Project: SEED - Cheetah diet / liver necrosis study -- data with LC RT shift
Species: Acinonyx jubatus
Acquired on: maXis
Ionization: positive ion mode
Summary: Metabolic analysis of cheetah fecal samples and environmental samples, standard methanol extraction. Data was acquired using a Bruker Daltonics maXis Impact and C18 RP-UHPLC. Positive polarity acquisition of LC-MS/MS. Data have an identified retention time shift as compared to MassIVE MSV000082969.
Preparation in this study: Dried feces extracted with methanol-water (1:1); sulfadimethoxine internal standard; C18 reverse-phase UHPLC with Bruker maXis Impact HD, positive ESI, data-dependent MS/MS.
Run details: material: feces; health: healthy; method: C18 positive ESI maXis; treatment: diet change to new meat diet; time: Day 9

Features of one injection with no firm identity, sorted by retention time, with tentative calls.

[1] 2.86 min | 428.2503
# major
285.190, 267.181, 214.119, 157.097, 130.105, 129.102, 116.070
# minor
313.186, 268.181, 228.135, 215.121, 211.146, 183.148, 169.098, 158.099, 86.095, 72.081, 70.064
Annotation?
[M+H]+ of C19H33N5O6; a weak lead is CC(C)C(NC(=O)CN)C(=O)NCC(=O)NC(C(=O)N1CCCC1C(=O)O)C(C)C or something close to it. Likely class: Polypeptides. Estimated probability 0.61.
Annotated peaks: 267.181: C13H23N4O2+; 214.119: C9H16N3O3+; 183.148: C10H19N2O+; 157.097: C7H13N2O2+; 129.102: C6H13N2O+; 116.070: C5H10NO2+; 72.081: C4H10N+
Candidates for C19H33N5O6 [M+H]+, with the chance of each: CC(C)C(NC(=O)CN)C(=O)NCC(=O)NC(C(=O)N1CCCC1C(=O)O)C(C)C 0.61; not listed 0.39

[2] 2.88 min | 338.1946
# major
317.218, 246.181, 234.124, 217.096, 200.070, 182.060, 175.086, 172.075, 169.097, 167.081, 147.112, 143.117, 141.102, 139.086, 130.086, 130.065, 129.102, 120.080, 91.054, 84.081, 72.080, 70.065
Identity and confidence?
Best ion formula, uncertain: C16H29NNaO5+. This ion alone may not settle the call.

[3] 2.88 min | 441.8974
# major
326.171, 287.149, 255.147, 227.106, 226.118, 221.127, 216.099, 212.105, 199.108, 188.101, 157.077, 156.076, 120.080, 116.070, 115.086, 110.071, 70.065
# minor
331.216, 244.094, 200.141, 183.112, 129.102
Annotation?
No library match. No formula scored well. Fragments with one fitting formula: 156.076 C6H10N3O2+, 129.102 C6H13N2O+, 120.080 C8H10N+, 116.070 C5H10NO2+, 115.086 C5H11N2O+, 70.065 C4H8N+.

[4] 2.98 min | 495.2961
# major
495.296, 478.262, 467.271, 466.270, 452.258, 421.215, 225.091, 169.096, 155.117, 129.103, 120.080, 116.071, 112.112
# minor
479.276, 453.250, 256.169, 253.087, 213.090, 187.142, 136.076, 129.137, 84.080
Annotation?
Ion C28H39N4O4+, likely [M+H]+ of C28H38N4O4; structure open. Likely class: Macrolactams. A better scan would help confirm this. Estimated probability 0.89.
Annotated peaks: 495.296: C28H39N4O4+ (precursor); 466.270: C27H36N3O4+ loss of CH3N; 453.250: C25H33N4O4+ loss of C3H6; 256.169: C17H22NO+; 225.091: C15H13O2+; 213.090: C12H11N3O+•; 169.096: C8H13N2O2+; 155.117: C8H15N2O+; 136.076: C8H10NO+; 129.103: C6H13N2O+; 120.080: C8H10N+; 116.071: C5H10NO2+; 112.112: C7H14N+; 84.080: C5H10N+
Candidates for C28H38N4O4 [M+H]+, with the chance of each: O=C1CC2NCCCNCCCCN(CCCN1)C(=O)CCc1ccc(O)c(c1)Oc1ccc2cc1 (in silico) 0.15; not listed 0.85

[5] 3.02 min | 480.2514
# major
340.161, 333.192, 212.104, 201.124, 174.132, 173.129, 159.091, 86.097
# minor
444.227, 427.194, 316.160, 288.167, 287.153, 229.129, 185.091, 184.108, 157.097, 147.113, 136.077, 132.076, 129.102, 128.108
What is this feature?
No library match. No formula scored well. Fragments with one fitting formula: 173.129 C8H17N2O2+, 159.091 C10H11N2+, 157.097 C7H13N2O2+, 129.102 C6H13N2O+, 86.097 C5H12N+.

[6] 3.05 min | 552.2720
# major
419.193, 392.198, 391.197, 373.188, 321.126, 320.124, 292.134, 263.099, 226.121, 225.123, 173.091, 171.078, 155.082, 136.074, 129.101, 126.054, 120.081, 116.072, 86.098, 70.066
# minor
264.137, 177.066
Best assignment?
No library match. No formula scored well. Fragments with one fitting formula: 155.082 C7H11N2O2+, 120.081 C8H10N+, 70.066 C4H8N+.

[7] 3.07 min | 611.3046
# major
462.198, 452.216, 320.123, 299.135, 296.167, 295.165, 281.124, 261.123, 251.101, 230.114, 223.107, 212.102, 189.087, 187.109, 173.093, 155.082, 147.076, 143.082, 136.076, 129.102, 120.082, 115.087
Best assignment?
Ion C27H43N6O10+, likely [M+H]+ of C27H42N6O10; structure open. Likely class: Polypeptides. Estimated probability 0.86.
Annotated peaks: 462.198: C21H28N5O7+; 452.216: C22H32N2O8+•; 320.123: C15H18N3O5+; 299.135: C12H19N4O5+; 295.165: C15H23N2O4+; 281.124: C12H17N4O4+; 261.123: C14H17N2O3+; 230.114: C9H16N3O4+; 223.107: C11H15N2O3+; 189.087: C7H13N2O4+; 173.093: C7H13N2O3+; 155.082: C7H11N2O2+; 147.076: C5H11N2O3+; 143.082: C6H11N2O2+; 136.076: C8H10NO+; 129.102: C6H13N2O+; 115.087: C5H11N2O+

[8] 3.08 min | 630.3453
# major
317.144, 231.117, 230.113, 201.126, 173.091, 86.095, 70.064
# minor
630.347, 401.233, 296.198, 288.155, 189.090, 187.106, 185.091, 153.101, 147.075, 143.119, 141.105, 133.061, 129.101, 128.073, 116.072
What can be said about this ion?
Ion C27H48N7O10+, likely [M+H]+ of C27H47N7O10; structure open. Likely class: Polypeptides. A better scan would help confirm this. Estimated probability 0.87.
Annotated peaks: 630.347: C27H48N7O10+ (precursor); 317.144: C11H25O10+; 288.155: C12H22N3O5+; 230.113: C9H16N3O4+; 173.091: C7H13N2O3+; 153.101: C8H13N2O+; 133.061: C4H9N2O3+; 129.101: C6H13N2O+; 86.095: C5H12N+

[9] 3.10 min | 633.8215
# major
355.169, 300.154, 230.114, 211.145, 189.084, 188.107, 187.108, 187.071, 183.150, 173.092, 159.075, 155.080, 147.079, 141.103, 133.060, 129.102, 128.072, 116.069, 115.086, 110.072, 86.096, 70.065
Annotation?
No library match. No formula scored well. Fragments with one fitting formula: 173.092 C7H13N2O3+, 141.103 C7H13N2O+, 129.102 C6H13N2O+, 115.086 C5H11N2O+, 86.096 C5H12N+, 70.065 C4H8N+.

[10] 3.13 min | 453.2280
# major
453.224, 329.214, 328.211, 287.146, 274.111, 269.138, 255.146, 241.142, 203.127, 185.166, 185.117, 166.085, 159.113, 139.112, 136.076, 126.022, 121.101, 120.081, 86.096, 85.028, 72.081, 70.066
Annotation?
Ion C19H37N2O8S+, likely [M+H]+ of C19H36N2O8S; structure open. Estimated probability 0.86.
Annotated peaks: 453.224: C19H37N2O8S+ (precursor); 328.211: C17H30NO5+; 287.146: C18H23OS+; 274.111: C12H20NO4S+; 269.138: C14H21O5+; 255.146: C13H21NO4+•; 203.127: C10H19O4+; 185.117: C10H17O3+; 166.085: C9H12NO2+; 159.113: C7H15N2O2+; 139.112: C9H15O+; 136.076: C8H10NO+; 126.022: C2H8NO3S+; 121.101: C9H13+; 120.081: C8H10N+; 86.096: C5H12N+; 85.028: C4H5O2+; 72.081: C4H10N+; 70.066: C4H8N+
Candidates for C19H36N2O8S [M+H]+, with the chance of each: C[N+](C)(C)CC(CC(=O)[O-])OC(=O)CCCCCCCCC(=O)NCCS(=O)(=O)O (in silico) 0.21; not listed 0.79

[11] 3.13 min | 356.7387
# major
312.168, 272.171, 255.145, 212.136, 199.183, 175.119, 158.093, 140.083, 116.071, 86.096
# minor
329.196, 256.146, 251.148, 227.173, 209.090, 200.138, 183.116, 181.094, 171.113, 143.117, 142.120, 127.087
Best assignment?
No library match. No formula scored well. Fragments with one fitting formula: 127.087 C6H11N2O+, 116.071 C5H10NO2+, 86.096 C5H12N+.

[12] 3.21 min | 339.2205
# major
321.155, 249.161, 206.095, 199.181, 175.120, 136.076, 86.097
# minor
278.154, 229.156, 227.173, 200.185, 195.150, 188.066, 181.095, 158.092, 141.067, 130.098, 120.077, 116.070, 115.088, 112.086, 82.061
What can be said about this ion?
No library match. No formula scored well. Fragments with one fitting formula: 136.076 C8H10NO+, 116.070 C5H10NO2+.

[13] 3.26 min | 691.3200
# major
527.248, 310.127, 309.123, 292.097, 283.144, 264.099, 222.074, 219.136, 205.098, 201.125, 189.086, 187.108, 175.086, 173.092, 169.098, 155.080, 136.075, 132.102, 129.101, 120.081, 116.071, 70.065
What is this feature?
Best ion formula, uncertain: C33H47N4O12+. A better scan would help confirm this. Estimated probability 0.67.
Annotated peaks: 527.248: C26H39O11+; 309.123: C18H17N2O3+; 292.097: C18H14NO3+; 283.144: C17H19N2O2+; 264.099: C14H16O5+•; 222.074: C9H10N4O3+•; 219.136: C12H17N3O+•; 201.125: C12H15N3+•; 189.086: C7H13N2O4+; 187.108: C8H15N2O3+; 175.086: C10H11N2O+; 173.092: C7H13N2O3+; 169.098: C8H13N2O2+; 136.075: C8H10NO+; 132.102: C6H14NO2+; 129.101: C6H13N2O+; 120.081: C8H10N+; 116.071: C5H10NO2+; 70.065: C4H8N+

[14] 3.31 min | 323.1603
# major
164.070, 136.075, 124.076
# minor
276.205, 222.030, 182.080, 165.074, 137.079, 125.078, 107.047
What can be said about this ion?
Best ion formula, uncertain: C16H23N2O5+. Estimated probability 0.51.
Annotated peaks: 164.070: C9H10NO2+; 136.075: C8H10NO+; 124.076: C7H10NO+

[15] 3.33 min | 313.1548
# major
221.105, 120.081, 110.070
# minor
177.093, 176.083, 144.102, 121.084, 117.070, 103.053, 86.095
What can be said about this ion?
Likely Phe-Phe, NC(Cc1ccccc1)C(=O)NC(Cc1ccccc1)C(=O)O or a close isomer (C18H20N2O3, [M+H]+). Likely class: Carboxylic acids and derivatives. Estimated probability 0.84.
Annotated peaks: 221.105: C12H15NO3+•; 144.102: C7H14NO2+; 120.081: C8H10N+; 117.070: C9H9+; 103.053: C8H7+
Candidates for C18H20N2O3 [M+H]+, with the chance of each: Phe-Phe, NC(Cc1ccccc1)C(=O)NC(Cc1ccccc1)C(=O)O 0.84; not listed 0.16
